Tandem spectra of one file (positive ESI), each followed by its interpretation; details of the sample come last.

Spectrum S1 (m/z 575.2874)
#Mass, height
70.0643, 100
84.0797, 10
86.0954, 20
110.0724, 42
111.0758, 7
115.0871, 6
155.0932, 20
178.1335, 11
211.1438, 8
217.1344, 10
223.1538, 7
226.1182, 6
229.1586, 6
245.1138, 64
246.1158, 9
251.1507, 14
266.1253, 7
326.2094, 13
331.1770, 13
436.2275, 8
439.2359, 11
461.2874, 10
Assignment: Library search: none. No confident formula. Low-mass fragments fit 115.0871 C5H11N2O+. Observed at 500 s.

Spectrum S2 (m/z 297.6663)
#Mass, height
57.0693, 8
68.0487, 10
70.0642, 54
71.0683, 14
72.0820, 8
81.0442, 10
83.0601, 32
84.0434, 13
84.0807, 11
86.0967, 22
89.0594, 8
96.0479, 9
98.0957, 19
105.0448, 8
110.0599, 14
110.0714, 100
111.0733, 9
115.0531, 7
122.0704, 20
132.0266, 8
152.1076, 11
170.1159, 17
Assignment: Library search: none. No confident formula. Low-mass fragments fit 89.0594 C4H9O2+, 86.0967 C5H12N+, 84.0807 C5H10N+, 83.0601 C4H7N2+, 81.0442 C4H5N2+, 57.0693 C4H9+. Observed at 501 s.

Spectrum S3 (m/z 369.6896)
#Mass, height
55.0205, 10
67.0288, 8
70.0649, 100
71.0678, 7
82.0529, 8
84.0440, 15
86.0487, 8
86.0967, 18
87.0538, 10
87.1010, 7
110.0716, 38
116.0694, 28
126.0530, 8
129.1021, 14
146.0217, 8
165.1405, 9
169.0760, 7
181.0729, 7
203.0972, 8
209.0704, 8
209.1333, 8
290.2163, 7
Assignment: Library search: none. No confident formula. Low-mass fragments fit 129.1021 C6H13N2O+, 110.0716 C5H8N3+, 86.0967 C5H12N+, 84.0440 C4H6NO+, 70.0649 C4H8N+, 67.0288 C3H3N2+. Observed at 501 s.

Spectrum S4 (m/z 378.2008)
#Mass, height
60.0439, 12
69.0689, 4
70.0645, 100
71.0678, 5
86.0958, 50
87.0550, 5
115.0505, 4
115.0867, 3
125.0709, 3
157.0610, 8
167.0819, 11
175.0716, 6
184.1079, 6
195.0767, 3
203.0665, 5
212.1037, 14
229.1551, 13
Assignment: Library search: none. No confident formula. Low-mass fragments fit 167.0819 C8H11N2O2+, 157.0610 C6H9N2O3+, 86.0958 C5H12N+, 60.0439 C2H6NO+. Observed at 501 s.

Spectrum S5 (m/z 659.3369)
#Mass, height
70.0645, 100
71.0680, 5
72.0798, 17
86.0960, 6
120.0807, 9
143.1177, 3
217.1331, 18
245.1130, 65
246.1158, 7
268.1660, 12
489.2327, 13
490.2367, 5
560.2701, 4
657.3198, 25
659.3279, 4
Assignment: [M+H]+ of C32H46N6O9; probably CC(NC(=O)C(N)C(C)C)C(=O)N1CCCC1C(=O)NC(Cc1ccccc1)C(=O)N1CCCC1C(=O)NC(CCC(=O)O)C(=O)O or a near isomer. Estimated probability 0.72. Observed at 501 s.
Peak formulas, by exact mass: 70.0645 C4H8N+ | 72.0798 C4H10N+ | 86.0960 C5H12N+ | 120.0807 C8H10N+ | 217.1331 C13H17N2O+ | 245.1130 C10H17N2O5+ | 268.1660 C13H22N3O3+ | 489.2327 C24H33N4O7+ (loss of C8H14N2O2)
Possible structures for C32H46N6O9 [M+H]+ (probability): CC(NC(=O)C(N)C(C)C)C(=O)N1CCCC1C(=O)NC(Cc1ccccc1)C(=O)N1CCCC1C(=O)NC(CCC(=O)O)C(=O)O, p=0.72 | none of these, p=0.28

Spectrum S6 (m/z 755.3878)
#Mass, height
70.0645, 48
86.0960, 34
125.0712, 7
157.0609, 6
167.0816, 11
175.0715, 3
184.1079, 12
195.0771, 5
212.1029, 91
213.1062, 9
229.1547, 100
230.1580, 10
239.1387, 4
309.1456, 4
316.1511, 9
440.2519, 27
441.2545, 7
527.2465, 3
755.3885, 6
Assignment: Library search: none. No confident formula. Low-mass fragments fit 167.0816 C8H11N2O2+, 157.0609 C6H9N2O3+, 125.0712 C6H9N2O+, 86.0960 C5H12N+. Observed at 501 s.

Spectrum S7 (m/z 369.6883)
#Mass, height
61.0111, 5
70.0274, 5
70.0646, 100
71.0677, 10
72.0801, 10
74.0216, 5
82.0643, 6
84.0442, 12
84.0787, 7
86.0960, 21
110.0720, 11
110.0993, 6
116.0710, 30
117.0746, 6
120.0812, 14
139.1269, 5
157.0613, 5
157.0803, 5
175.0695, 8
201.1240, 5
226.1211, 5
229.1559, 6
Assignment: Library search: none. No confident formula. Low-mass fragments fit 157.0613 C6H9N2O3+, 120.0812 C8H10N+, 116.0710 C5H10NO2+, 86.0960 C5H12N+, 84.0442 C4H6NO+, 70.0646 C4H8N+. Observed at 501 s.

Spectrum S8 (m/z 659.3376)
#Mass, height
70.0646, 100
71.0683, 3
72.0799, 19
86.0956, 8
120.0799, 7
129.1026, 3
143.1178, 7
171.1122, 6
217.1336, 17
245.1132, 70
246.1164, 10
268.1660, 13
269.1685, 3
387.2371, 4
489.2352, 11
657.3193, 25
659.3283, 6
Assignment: [M+H]+ of C32H46N6O9; probably CC(NC(=O)C(N)C(C)C)C(=O)N1CCCC1C(=O)NC(Cc1ccccc1)C(=O)N1CCCC1C(=O)NC(CCC(=O)O)C(=O)O or a near isomer. Estimated probability 0.71. Observed at 502 s.
Peak formulas, by exact mass: 70.0646 C4H8N+ | 72.0799 C4H10N+ | 86.0956 C5H12N+ | 120.0799 C8H10N+ | 143.1178 C7H15N2O+ | 171.1122 C8H15N2O2+ | 217.1336 C13H17N2O+ | 245.1132 C10H17N2O5+ | 268.1660 C13H22N3O3+ | 489.2352 C24H33N4O7+ (loss of C8H14N2O2)
Possible structures for C32H46N6O9 [M+H]+ (probability): CC(NC(=O)C(N)C(C)C)C(=O)N1CCCC1C(=O)NC(Cc1ccccc1)C(=O)N1CCCC1C(=O)NC(CCC(=O)O)C(=O)O, p=0.71 | none of these, p=0.29

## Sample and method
Organism: Pseudomonas aeruginosa
Acquired on: timsTOF Pro
This injection: material: bacterial cell pellet; medium: LB medium; method: reversed-phase C18 LC-MS, ESI positive, timsTOF Pro; extract: methanol; strain: isolate ESP083; time: grown to OD600 about 2
Title: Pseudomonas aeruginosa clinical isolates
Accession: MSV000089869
